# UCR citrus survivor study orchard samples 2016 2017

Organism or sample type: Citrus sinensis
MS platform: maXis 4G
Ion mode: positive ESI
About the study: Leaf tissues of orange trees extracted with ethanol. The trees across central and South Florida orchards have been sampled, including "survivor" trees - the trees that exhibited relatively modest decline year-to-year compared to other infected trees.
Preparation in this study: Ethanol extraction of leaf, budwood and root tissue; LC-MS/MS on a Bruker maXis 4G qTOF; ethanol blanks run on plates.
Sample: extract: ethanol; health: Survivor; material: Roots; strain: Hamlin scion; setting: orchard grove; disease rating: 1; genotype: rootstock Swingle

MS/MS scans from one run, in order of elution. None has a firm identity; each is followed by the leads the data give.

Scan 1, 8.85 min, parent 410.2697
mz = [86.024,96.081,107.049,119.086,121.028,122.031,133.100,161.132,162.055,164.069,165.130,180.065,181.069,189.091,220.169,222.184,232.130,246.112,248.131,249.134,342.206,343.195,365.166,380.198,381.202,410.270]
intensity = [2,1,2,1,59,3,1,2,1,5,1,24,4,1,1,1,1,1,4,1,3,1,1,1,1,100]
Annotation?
Best ion formula, uncertain: C26H36NO3+. This scan alone may not settle the call. Confidence 0.79.
Fragment ions: 121.028 C7H5O2+ | 164.069 C9H10NO2+ | 180.065 C9H10NO3+ | 342.206 C21H28NO3+ (C5H8 lost) | 410.270 C26H36NO3+ precursor

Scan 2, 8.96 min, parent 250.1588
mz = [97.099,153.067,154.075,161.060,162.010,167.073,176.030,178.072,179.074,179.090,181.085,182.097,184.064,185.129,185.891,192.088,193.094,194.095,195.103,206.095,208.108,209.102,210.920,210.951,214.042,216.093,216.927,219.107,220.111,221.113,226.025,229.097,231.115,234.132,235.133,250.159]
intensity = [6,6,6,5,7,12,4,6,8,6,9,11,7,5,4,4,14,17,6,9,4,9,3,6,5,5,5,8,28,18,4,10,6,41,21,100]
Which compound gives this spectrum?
Likely formula C18H19N ([M+H]+, ion C18H20N+).

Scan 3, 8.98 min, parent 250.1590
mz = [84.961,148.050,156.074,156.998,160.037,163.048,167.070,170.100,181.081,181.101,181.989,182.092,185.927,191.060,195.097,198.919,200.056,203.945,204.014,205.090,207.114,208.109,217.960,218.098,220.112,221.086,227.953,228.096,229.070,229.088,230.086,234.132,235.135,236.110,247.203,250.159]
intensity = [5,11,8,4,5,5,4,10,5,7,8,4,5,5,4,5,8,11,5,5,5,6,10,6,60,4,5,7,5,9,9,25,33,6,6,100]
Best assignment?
Likely formula C18H19N ([M+H]+, ion C18H20N+).

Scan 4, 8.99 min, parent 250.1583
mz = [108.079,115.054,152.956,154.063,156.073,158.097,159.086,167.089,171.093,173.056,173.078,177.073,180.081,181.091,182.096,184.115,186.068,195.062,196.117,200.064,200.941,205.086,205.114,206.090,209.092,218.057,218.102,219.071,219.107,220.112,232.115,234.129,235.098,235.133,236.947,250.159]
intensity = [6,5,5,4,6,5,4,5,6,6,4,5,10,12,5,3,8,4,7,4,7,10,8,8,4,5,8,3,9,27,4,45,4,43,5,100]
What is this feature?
Likely formula C18H19N ([M+H]+, ion C18H20N+).

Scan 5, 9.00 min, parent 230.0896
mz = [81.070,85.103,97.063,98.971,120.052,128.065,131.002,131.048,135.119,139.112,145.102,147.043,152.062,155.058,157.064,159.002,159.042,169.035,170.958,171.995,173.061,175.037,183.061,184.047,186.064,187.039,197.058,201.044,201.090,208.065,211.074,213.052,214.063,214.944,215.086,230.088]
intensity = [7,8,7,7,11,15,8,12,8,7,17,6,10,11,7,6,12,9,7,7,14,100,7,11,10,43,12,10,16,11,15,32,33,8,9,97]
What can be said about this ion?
Mass differences fit C2H6O to 184.047, C2H5NO2 to 155.058. By mass alone: 81.070 C6H9+.

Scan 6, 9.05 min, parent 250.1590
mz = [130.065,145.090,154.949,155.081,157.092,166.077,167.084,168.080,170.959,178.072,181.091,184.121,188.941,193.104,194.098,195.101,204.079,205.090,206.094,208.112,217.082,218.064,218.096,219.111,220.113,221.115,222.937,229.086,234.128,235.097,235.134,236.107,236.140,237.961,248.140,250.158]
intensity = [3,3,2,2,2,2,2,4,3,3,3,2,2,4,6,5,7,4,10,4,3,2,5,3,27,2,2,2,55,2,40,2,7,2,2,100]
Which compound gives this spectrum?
Likely formula C18H19N ([M+H]+, ion C18H20N+). This scan alone may not settle the call. Confidence 0.74.
Fragment ions: 130.065 C9H8N+ (C9H12 lost) | 168.080 C12H10N+ (C6H10 lost) | 208.112 C15H14N+ (C3H6 lost) | 220.113 C16H14N+ (C2H6 lost) | 234.128 C17H16N+ (CH4 lost) | 250.158 C18H20N+ precursor

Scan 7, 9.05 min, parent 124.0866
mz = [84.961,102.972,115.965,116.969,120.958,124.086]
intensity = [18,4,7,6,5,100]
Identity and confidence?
Best ion formula, uncertain: C6H10N3+. This scan alone may not settle the call.

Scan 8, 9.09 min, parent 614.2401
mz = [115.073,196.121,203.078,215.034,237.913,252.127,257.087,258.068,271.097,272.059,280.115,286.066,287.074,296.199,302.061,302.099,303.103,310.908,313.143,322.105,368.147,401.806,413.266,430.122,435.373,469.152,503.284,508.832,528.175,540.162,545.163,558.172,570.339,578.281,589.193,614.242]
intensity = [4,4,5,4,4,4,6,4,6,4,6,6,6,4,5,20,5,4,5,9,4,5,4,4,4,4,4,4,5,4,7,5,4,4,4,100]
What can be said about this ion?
Tentative formulas, best first: C35H36NO9+ 0.10.

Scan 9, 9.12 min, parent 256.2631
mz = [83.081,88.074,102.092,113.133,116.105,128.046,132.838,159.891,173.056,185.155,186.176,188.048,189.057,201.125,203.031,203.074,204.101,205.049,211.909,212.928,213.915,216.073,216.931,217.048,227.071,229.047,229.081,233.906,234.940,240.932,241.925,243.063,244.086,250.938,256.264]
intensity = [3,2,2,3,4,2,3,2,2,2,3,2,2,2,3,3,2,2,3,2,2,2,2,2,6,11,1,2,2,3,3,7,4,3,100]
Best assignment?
Best ion formula, uncertain: C16H34NO+. This scan alone may not settle the call.

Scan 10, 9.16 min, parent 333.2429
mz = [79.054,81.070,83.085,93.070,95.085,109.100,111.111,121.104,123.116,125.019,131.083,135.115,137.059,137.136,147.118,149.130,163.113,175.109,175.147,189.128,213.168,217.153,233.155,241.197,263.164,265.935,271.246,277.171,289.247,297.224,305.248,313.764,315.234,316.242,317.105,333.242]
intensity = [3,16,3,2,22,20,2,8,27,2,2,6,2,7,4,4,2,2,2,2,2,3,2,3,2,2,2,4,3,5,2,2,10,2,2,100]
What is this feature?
Ion formula C21H33O3+; adduct and structure open. This scan alone may not settle the call. Confidence 0.97.
Fragment ions: 79.054 C6H7+ | 81.070 C6H9+ | 83.085 C6H11+ | 93.070 C7H9+ | 95.085 C7H11+ | 109.100 C8H13+ | 123.116 C9H15+ | 135.115 C10H15+ (C11H18O3 lost) | 137.059 C8H9O2+ (C13H24O lost) | 175.147 C13H19+ (C8H14O3 lost) | 189.128 C13H17O+ (C8H16O2 lost) | 263.164 C16H23O3+ (C5H10 lost) | 305.248 C20H33O2+ (CO lost) | 333.242 C21H33O3+ precursor

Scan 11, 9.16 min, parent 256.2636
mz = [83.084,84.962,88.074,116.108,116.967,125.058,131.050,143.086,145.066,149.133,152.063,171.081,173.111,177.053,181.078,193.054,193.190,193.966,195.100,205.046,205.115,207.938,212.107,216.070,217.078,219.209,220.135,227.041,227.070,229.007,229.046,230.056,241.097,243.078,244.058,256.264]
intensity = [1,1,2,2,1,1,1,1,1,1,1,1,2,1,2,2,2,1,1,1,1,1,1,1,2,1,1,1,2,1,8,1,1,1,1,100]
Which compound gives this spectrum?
Best ion formula, uncertain: C16H34NO+.

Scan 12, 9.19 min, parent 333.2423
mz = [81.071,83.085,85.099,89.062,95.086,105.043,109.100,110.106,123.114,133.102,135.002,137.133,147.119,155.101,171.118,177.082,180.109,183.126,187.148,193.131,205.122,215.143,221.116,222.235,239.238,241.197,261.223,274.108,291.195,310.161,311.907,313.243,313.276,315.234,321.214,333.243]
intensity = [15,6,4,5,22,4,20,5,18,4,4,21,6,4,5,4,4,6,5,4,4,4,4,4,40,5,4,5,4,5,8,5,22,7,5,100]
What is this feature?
Ion formula C21H33O3+; adduct and structure open.

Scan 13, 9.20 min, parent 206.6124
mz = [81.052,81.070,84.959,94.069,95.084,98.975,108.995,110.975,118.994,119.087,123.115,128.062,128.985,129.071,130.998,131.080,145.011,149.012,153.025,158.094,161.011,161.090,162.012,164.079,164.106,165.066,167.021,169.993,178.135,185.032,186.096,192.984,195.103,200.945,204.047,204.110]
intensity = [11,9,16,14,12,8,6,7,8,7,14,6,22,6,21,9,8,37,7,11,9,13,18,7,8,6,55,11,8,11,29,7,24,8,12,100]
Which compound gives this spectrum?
No annotation.

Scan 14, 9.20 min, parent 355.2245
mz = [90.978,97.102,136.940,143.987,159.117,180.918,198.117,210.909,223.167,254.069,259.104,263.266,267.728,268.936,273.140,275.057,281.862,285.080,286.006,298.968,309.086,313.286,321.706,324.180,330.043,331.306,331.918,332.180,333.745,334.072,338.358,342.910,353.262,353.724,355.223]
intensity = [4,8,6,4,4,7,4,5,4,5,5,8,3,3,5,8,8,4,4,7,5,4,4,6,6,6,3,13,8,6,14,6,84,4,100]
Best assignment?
Ion formula C21H32NaO3+; adduct and structure open. Another ion of the same compound would help confirm this. Much of the strong signal is not assigned to this ion.

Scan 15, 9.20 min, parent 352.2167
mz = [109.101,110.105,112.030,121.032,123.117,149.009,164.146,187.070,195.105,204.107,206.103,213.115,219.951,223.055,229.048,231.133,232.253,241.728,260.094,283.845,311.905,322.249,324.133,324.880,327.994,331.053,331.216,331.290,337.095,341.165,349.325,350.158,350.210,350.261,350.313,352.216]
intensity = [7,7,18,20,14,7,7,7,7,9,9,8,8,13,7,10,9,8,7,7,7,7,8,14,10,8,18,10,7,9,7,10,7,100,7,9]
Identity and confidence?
By mass alone: 123.117 C9H15+, 109.101 C8H13+.

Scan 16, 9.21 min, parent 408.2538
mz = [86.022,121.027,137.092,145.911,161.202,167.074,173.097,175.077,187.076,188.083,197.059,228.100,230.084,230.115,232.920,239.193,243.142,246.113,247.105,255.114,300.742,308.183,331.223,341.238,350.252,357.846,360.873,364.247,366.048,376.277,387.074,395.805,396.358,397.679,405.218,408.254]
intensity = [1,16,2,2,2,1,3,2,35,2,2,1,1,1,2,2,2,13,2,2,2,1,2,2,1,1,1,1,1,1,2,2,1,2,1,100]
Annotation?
Best ion formula, uncertain: C26H34NO3+. Confidence 0.64.
Fragment ions: 121.027 C7H5O2+ | 173.097 C12H13O+ | 187.076 C12H11O2+ | 197.059 C13H9O2+ | 228.100 C14H14NO2+ (C12H20O lost) | 246.113 C14H16NO3+ (C12H18 lost) | 331.223 C21H31O3+ (C5H3N lost) | 408.254 C26H34NO3+ precursor
